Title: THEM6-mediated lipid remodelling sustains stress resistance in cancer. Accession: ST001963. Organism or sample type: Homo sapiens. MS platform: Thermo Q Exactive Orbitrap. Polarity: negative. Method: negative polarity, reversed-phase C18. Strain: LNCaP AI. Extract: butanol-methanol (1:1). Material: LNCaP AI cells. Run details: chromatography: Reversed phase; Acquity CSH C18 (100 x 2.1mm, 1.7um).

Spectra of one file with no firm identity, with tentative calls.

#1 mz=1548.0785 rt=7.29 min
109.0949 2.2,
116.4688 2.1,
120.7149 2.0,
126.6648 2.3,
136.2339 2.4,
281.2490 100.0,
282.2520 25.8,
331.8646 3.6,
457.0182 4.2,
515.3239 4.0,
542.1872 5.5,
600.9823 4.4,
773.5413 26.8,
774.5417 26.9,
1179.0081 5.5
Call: Best ion formula, uncertain: C84H157O20P2-.
Peak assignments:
- m/z 281.2490 C18H33O2-

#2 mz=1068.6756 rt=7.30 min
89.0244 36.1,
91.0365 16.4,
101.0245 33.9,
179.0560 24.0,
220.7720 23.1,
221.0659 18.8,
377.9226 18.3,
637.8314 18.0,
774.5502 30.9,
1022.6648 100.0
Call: Best ion formula, uncertain: C53H98NO20-.
Peak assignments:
- m/z 89.0244 C3H5O3-
- m/z 101.0245 C4H5O3-
- m/z 179.0560 C6H11O6-
- m/z 774.5502 C42H78O12-•
- m/z 1022.6648 C52H96NO18- loss of CH2O2
Structure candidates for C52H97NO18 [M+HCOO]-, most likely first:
- CCCCCCCCCCCCCC=CC(O)C(COC1OC(CO)C(OC2OC(CO)C(OC3OC(CO)C(O)C(O)C3O)C(O)C2O)C(O)C1O)NC(=O)CCCCCCCCCCCCCCC: 0.10
- something else: 0.90

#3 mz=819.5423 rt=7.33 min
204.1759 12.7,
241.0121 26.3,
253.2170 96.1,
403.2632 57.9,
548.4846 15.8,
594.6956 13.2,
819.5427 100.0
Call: Ion C43H80O12P-, likely [M-H]- of C43H81O12P; structure open. Class: Glycerophospholipids.
Peak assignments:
- m/z 241.0121 C6H10O8P-
- m/z 253.2170 C16H29O2-
- m/z 819.5427 C43H80O12P- precursor
